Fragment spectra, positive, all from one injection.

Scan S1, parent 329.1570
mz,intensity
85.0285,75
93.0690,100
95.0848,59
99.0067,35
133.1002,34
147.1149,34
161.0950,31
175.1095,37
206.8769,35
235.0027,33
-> Low-mass fragments fit 85.0285 C4H5O2+.

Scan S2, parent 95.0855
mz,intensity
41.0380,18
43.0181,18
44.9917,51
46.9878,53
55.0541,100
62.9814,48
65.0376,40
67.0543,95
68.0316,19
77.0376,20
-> Best ion formula, uncertain: C7H11+. The call may need more than this one scan.
Assigned peaks: 41.0380 = C3H5+; 55.0541 = C4H7+; 65.0376 = C5H5+; 67.0543 = C5H7+

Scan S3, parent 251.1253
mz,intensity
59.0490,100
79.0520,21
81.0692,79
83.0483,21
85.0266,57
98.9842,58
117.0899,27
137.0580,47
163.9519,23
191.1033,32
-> Best ion formula, uncertain: C12H20NaO4+.
Assigned peaks: 59.0490 = C3H7O+; 81.0692 = C6H9+; 83.0483 = C5H7O+; 85.0266 = C2H6NaO2+; 117.0899 = C6H13O2+; 137.0580 = C6H10NaO2+; 191.1033 = C10H16NaO2+

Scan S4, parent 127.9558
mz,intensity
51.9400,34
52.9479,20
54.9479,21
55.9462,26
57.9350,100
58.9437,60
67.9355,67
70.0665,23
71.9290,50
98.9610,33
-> Likely inorganic or metal-containing ion.

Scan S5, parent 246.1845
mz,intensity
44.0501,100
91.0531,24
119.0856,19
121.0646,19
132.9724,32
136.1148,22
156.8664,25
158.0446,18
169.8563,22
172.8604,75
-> Ion formula C16H24NO+; adduct and structure open. Some main peaks are unassigned, so the spectrum may be mixed.

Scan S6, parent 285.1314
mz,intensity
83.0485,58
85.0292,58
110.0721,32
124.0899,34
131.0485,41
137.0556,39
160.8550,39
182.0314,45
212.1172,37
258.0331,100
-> Low-mass fragments fit 85.0292 C4H5O2+.

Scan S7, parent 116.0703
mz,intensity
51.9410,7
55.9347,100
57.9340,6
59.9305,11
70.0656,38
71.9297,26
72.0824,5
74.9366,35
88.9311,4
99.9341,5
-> Ion formula C5H10NO2+; adduct and structure open. Some main peaks are unassigned, so the spectrum may be mixed.

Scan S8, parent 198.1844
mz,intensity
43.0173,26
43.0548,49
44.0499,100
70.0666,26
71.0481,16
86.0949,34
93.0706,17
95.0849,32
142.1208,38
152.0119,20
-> C12H24NO+; most likely C12H23NO as [M+H]+. No structure assigned.
Assigned peaks: 43.0173 = C2H3O+; 43.0548 = C3H7+; 44.0499 = C2H6N+; 71.0481 = C4H7O+; 93.0706 = C7H9+; 95.0849 = C7H11+

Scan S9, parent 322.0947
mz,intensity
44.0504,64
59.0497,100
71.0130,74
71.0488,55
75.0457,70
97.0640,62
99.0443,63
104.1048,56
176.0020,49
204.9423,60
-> Low-mass fragments fit 71.0130 C3H3O2+, 59.0497 C3H7O+, 44.0504 C2H6N+.

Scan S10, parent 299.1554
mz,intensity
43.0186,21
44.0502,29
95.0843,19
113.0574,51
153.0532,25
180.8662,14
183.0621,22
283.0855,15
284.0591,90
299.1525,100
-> Low-mass fragments fit 44.0502 C2H6N+, 43.0186 C2H3O+.

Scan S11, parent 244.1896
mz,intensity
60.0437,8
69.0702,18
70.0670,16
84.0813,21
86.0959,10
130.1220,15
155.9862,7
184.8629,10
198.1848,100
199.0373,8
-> C13H26NO3+; most likely C13H25NO3 as [M+H]+. No structure assigned. Likely class: Carboxylic acids and derivatives.
Assigned peaks: 60.0437 = C2H6NO+; 69.0702 = C5H9+; 84.0813 = C5H10N+; 86.0959 = C5H12N+; 130.1220 = C7H16NO+; 198.1848 = C12H24NO+

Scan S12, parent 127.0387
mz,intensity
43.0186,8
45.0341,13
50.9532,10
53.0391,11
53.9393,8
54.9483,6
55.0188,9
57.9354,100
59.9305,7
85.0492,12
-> Best ion formula, uncertain: C6H7O3+. Some main peaks are unassigned, so the spectrum may be mixed.

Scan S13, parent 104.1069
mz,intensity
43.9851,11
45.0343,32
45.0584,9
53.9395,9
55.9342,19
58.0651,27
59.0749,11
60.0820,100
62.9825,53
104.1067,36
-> Ion formula C5H14NO+; adduct and structure open.

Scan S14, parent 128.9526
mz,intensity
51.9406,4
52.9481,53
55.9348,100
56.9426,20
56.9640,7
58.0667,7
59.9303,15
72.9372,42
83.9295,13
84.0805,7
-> Likely inorganic or metal-containing ion.

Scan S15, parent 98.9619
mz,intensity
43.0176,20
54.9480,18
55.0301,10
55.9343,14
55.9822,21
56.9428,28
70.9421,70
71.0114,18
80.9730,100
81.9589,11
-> Likely inorganic or metal-containing ion.

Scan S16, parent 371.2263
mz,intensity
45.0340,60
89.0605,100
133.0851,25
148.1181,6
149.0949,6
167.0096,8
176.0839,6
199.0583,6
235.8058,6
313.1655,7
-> Low-mass fragments fit 89.0605 C4H9O2+, 45.0340 C2H5O+. Formula candidates: C16H35O9+ (score 0.34, explains 52%).

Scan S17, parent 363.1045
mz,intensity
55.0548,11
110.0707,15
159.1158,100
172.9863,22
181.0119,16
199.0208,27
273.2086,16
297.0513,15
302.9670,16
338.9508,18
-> Best ion formula, uncertain: C16H20NaO8+.
Assigned peaks: 55.0548 = C4H7+; 159.1158 = C12H15+; 181.0119 = C8H5O5+; 199.0208 = C6H8NaO6+

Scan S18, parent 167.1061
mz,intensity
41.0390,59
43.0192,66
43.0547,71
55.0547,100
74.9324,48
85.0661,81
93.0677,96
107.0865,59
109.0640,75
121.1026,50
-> Ion formula C10H15O2+; adduct and structure open. A better scan would help confirm this.

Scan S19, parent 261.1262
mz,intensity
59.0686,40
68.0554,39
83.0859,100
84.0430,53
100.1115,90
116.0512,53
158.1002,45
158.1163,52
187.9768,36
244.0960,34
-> Best ion formula, uncertain: C11H21N2O3S+.
Assigned peaks: 83.0859 = C6H11+; 84.0430 = C4H6NO+; 100.1115 = C6H14N+; 158.1002 = C8H16NS+; 158.1163 = C8H16NO2+

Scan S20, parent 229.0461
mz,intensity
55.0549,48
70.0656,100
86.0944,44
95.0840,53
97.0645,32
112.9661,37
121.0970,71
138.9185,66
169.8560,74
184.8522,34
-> Low-mass fragments fit 70.0656 C4H8N+, 55.0549 C4H7+.

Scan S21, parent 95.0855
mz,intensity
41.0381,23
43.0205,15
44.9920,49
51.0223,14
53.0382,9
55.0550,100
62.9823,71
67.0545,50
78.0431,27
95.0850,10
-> Best ion formula, uncertain: C7H11+. The call may need more than this one scan.
Assigned peaks: 41.0381 = C3H5+; 51.0223 = C4H3+; 53.0382 = C4H5+; 55.0550 = C4H7+; 67.0545 = C5H7+; 95.0850 = C7H11+ precursor

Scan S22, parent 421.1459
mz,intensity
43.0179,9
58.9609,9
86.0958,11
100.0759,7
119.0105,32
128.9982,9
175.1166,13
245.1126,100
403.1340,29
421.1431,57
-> Precursor loses H2O to 403.1340, C6H8O6 to 245.1126. Low-mass fragments fit 86.0958 C5H12N+, 43.0179 C2H3O+.

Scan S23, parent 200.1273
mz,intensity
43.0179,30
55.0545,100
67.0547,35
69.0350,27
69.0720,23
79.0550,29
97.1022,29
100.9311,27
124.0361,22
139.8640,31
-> C10H18NO3+; most likely C10H17NO3 as [M+H]+. No structure assigned.
Assigned peaks: 43.0179 = C2H3O+; 55.0545 = C4H7+; 67.0547 = C5H7+; 79.0550 = C6H7+; 97.1022 = C7H13+

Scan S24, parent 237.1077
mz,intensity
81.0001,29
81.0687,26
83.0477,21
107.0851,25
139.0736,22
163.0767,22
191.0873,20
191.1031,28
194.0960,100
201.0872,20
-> Precursor loses 2 H2O to 201.0872, CH2O2 to 191.1031. Low-mass fragments fit 107.0851 C8H11+.

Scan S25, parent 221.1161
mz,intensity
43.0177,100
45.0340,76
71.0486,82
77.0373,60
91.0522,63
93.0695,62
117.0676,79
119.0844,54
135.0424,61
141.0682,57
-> Best ion formula, uncertain: C13H17O3+. Some main peaks are unassigned, so the spectrum may be mixed.

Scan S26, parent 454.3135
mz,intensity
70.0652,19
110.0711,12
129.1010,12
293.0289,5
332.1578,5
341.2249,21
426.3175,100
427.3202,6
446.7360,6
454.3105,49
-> Precursor loses CO to 426.3175. Low-mass fragments fit 70.0652 C4H8N+.

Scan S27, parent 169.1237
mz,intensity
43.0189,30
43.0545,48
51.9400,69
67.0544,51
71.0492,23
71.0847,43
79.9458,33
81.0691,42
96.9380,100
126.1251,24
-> Low-mass fragments fit 67.0544 C5H7+, 43.0545 C3H7+, 43.0189 C2H3O+.

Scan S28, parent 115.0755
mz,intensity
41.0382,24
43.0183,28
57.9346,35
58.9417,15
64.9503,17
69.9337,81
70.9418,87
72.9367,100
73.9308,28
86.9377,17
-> Low-mass fragments fit 43.0183 C2H3O+, 41.0382 C3H5+.

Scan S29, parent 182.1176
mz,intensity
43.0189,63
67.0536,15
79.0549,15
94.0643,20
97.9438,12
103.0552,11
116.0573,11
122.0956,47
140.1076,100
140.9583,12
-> C10H16NO2+; most likely C10H15NO2 as [M+H]+. No structure assigned.
Assigned peaks: 43.0189 = C2H3O+; 67.0536 = C5H7+; 79.0549 = C6H7+; 94.0643 = C6H8N+; 103.0552 = C8H7+; 122.0956 = C8H12N+; 140.1076 = C8H14NO+

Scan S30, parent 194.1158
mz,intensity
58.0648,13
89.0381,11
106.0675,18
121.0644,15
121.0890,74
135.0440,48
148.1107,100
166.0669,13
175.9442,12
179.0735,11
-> Best ion formula, uncertain: C11H16NO2+. Likely class: Carboxylic acids and derivatives.
Assigned peaks: 58.0648 = C3H8N+; 89.0381 = C7H5+; 121.0644 = C8H9O+; 135.0440 = C8H7O2+; 148.1107 = C10H14N+

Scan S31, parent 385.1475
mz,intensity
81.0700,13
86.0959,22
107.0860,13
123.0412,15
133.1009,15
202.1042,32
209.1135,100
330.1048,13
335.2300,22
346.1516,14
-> Precursor loses C6H8O6 to 209.1135. Low-mass fragments fit 133.1009 C10H13+, 107.0860 C8H11+, 86.0959 C5H12N+, 81.0700 C6H9+.

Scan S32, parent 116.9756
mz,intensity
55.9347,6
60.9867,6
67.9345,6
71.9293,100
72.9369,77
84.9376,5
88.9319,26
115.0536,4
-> Likely inorganic or metal-containing ion.

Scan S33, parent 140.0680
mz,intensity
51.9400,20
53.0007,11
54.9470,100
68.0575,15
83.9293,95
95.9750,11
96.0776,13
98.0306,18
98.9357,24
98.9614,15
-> Likely inorganic or metal-containing ion.

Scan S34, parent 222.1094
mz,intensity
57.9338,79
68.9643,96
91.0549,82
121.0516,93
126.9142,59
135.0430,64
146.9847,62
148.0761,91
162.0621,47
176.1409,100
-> Ion formula C10H17NNaO3+; adduct and structure open. Another ion of the same compound would help confirm this. Some main peaks are unassigned, so the spectrum may be mixed.

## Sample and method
Species: Homo sapiens
Mass spectrometer: 6545 Q-TOF LC/MS
Title: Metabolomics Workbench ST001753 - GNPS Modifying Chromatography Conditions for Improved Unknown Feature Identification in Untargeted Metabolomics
Tags: GNPS
Accession: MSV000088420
